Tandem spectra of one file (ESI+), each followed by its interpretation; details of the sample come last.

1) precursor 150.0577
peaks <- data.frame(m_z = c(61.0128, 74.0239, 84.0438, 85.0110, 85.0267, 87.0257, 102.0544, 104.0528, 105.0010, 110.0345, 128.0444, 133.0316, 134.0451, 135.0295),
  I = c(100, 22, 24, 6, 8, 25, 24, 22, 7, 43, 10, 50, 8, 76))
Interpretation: Composition C5H12NO2S+; not identified further. Much of the strong signal is not assigned to this ion. tR 18 s.

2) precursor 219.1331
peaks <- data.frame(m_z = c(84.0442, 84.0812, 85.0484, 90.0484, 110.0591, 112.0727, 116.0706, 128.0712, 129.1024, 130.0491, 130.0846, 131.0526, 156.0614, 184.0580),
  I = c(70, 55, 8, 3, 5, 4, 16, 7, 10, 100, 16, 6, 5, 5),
  ann = c("C4H6NO+ loss of C5H13NO3", "C5H10N+ loss of C4H9NO4", NA, NA, "C6H8NO+ loss of C3H11NO3", NA, "C5H10NO2+ loss of C4H9NO2", "C6H10NO2+ loss of C3H9NO2", "C6H13N2O+ loss of C3H6O3", "C5H8NO3+ loss of C4H11NO", "C6H12NO2+ loss of C3H7NO2", NA, NA, NA))
Interpretation: C9H19N2O4+; most likely C9H18N2O4 as [M+H]+. No structure assigned. Likely class: Carboxylic acids and derivatives. Estimated probability 0.79. tR 19 s.
Candidates for C9H18N2O4 [M+H]+, with the chance of each: 3-hydroxybutyroyl ornithine, CC(O)CC(=O)NC(CCCN)C(=O)O: 0.29; 3-hydroxypropionyl lysine, NCCCCC(NC(=O)CCO)C(=O)O: 0.15; 2-(5-aminopentanoylamino)-3-hydroxybutanoic acid, CC(O)C(NC(=O)CCCCN)C(=O)O: 0.08; something else: 0.48

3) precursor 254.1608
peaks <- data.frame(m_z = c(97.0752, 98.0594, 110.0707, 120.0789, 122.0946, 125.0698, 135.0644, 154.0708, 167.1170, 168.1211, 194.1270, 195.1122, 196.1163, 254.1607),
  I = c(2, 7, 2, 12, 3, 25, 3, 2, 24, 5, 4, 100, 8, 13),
  ann = c(NA, "C5H8NO+ loss of C6H12N4O", NA, NA, NA, "C6H9N2O+ loss of C5H11N3O", NA, NA, "C9H15N2O+ loss of C2H5N3O", NA, NA, "C10H15N2O2+ loss of CH5N3", NA, "C11H20N5O2+ (precursor)"))
Interpretation: [M+H]+ of C11H19N5O2; a weak lead is Verpacamide A, NC(N)=NCCCC1NC(=O)C2CCCN2C1=O or something close to it. Likely class: Carboxylic acids and derivatives. Estimated probability 0.68. tR 26 s.
Candidates for C11H19N5O2 [M+H]+, with the chance of each: Verpacamide A, NC(N)=NCCCC1NC(=O)C2CCCN2C1=O: 0.68; something else: 0.32

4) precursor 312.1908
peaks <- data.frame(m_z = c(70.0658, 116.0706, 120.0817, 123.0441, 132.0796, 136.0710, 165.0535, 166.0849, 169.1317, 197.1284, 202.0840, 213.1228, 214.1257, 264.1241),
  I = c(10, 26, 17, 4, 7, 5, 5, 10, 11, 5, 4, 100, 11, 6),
  ann = c("C4H8N+", "C5H10NO2+ loss of C10H16N2O2", NA, NA, "C9H10N+ loss of C6H16N2O4", "C3H10N3O3+ loss of C12H16O", "C9H9O3+ loss of C6H17N3O", "C9H12NO2+ loss of C6H14N2O2", "C9H17N2O+ loss of C6H9NO3", "C10H17N2O2+ loss of C5H9NO2", NA, "C10H17N2O3+ loss of C5H9NO", NA, NA))
Interpretation: [M+H]+ of C15H25N3O4; a weak lead is Val-pro-pro, CC(C)C(N)C(=O)N1CCCC1C(=O)N1CCCC1C(=O)O or something close to it. Likely class: Polypeptides. Estimated probability 0.60. tR 34 s.
Candidates for C15H25N3O4 [M+H]+, with the chance of each: Val-pro-pro, CC(C)C(N)C(=O)N1CCCC1C(=O)N1CCCC1C(=O)O: 0.60; something else: 0.40

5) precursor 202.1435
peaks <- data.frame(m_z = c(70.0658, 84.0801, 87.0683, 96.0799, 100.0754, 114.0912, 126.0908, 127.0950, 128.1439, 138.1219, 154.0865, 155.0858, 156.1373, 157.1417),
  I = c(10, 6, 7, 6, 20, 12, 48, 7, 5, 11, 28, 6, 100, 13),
  ann = c("C4H8N+ loss of C6H12O3", "C5H10N+ loss of C5H10O3", NA, "C6H10N+ loss of C4H10O3", "C5H10NO+ loss of C5H10O2", "C6H12NO+ loss of C4H8O2", "C7H12NO+ loss of C3H8O2", NA, "C8H18N+ loss of C2H2O3", NA, "C8H12NO2+ loss of C2H8O", NA, "C9H18NO+ loss of CH2O2", NA))
Interpretation: C10H20NO3+; most likely C10H19NO3 as [M+H]+. No structure assigned. Likely class: Carboxylic acids and derivatives. A better scan would help confirm this. Estimated probability 0.90. tR 36 s.
Candidates for C10H19NO3 [M+H]+, with the chance of each: CC(=O)C(C)NC(CC(C)C)C(=O)O (in silico): 0.15; 4-methyl-2-(2-oxobutylamino)pentanoic acid, CCC(=O)CNC(CC(C)C)C(=O)O: 0.06; something else: 0.79

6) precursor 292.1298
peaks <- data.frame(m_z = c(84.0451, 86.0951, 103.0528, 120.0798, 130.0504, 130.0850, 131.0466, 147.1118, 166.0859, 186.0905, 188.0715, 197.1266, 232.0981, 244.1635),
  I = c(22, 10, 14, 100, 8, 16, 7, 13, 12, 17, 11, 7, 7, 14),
  ann = c("C4H6NO+", "C5H12N+", "C8H7+ loss of C6H11N3O4", "C8H10N+ loss of C6H8N2O4", "C5H8NO3+ loss of C9H10N2O", "C6H12NO2+ loss of C8H6N2O2", NA, NA, "C9H12NO2+ loss of C5H6N2O2", "C12H12NO+ loss of C2H6N2O3", "C11H10NO2+ loss of C3H8N2O2", NA, NA, NA))
Interpretation: Composition C14H18N3O4+; not identified further. Likely class: Carboxylic acids and derivatives. A better scan would help confirm this. Estimated probability 0.90. tR 92 s.
Candidates for C14H17N3O4 [M+H]+, with the chance of each: NC(CO)C(=O)NC(Cc1c[nH]c2ccccc12)C(=O)O: 0.30; Trp-Ser, NC(Cc1c[nH]c2ccccc12)C(=O)NC(CO)C(=O)O: 0.03; something else: 0.67

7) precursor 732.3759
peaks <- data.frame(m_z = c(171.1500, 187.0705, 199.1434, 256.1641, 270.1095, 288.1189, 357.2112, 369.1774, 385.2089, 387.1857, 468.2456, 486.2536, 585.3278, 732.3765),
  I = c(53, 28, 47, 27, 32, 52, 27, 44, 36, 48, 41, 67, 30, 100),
  ann = c(NA, "C7H11N2O4+", "C10H19N2O2+", "C12H22N3O3+", NA, NA, NA, NA, NA, NA, NA, NA, NA, "C31H54N7O13+ (precursor)"))
Interpretation: C31H54N7O13+; most likely C31H53N7O13 as [M+H]+. No structure assigned. Estimated probability 0.79. tR 170 s.
Candidates for C31H53N7O13 [M+H]+, with the chance of each: CC(C)C(N)C(=O)NC(C(=O)NCC(=O)NC(CCC(=O)O)C(=O)NC(C(=O)NC(C(=O)NC(CCC(=O)O)C(=O)O)C(C)C)C(C)O)C(C)C (in silico): 0.17; something else: 0.83

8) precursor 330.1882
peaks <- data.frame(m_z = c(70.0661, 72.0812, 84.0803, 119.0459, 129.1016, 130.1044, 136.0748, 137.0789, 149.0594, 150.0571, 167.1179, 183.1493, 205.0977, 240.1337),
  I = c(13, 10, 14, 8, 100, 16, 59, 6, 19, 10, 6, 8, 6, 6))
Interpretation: By mass alone: 84.0803 C5H10N+, 72.0812 C4H10N+, 70.0661 C4H8N+. tR 185 s.

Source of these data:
Source given for the study: food metagenome
Instrument: maXis
Study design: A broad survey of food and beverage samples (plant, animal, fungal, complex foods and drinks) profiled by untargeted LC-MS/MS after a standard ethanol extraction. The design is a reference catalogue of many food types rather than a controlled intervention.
Material: Cheese_goat_hard
Extract: ethanol-water (19:1)
Setting: solid material, frozen
Method: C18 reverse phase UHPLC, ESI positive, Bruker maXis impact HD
Dataset: GFOP - Food - Beverage - Data set 1
Repository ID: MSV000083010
